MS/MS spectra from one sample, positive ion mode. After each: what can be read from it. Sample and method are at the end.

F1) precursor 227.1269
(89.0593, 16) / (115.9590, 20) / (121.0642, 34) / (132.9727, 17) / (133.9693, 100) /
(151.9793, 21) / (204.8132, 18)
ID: Small ions: 121.0642 C8H9O+, 89.0593 C4H9O2+. No confident formula. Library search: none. RT 2100 s.

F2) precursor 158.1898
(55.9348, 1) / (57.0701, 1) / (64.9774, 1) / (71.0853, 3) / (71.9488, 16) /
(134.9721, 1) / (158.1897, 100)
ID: Best ion formula, uncertain: C10H24N+. RT 2092 s.

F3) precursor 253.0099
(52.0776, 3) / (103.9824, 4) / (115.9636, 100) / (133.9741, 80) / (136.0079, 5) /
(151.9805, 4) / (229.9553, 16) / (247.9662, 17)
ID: Likely inorganic or metal-containing ion. RT 2092 s.

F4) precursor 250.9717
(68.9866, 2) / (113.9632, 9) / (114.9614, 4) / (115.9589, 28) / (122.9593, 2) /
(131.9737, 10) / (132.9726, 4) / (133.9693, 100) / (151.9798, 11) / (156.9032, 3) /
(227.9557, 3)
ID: Likely inorganic or metal-containing ion. RT 2099 s.

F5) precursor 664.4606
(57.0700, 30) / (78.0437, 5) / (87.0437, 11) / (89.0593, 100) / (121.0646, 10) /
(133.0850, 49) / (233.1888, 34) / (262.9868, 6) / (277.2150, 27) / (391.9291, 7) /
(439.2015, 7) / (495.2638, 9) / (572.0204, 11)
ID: [M+NH4]+ of C34H62O11; best candidate, uncertain: Oxtoxynol-10, CC(C)(C)CC(C)(C)c1ccc(OCCOCCOCCOCCOCCOCCOCCOCCOCCOCCO)cc1. RT 2097 s.
Ranked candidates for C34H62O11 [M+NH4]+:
- Oxtoxynol-10, CC(C)(C)CC(C)(C)c1ccc(OCCOCCOCCOCCOCCOCCOCCOCCOCCOCCO)cc1 54%
- other 46%
Peaks:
- m/z 277.2150 C18H29O2+
- m/z 233.1888 C16H25O+
- m/z 133.0850 C6H13O3+
- m/z 121.0646 C8H9O+
- m/z 89.0593 C4H9O2+
- m/z 87.0437 C4H7O2+
- m/z 57.0700 C4H9+

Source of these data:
Organism: Staphylococcus aureus
Acquired on: Q Exactive Plus
This injection: extract: trypsin digest in MeOH/H2O 1:1; strain: SA113; material: purified lipoprotein Lpl1 tryptic digest
Title: Staphylococcus aureus lipopeptides
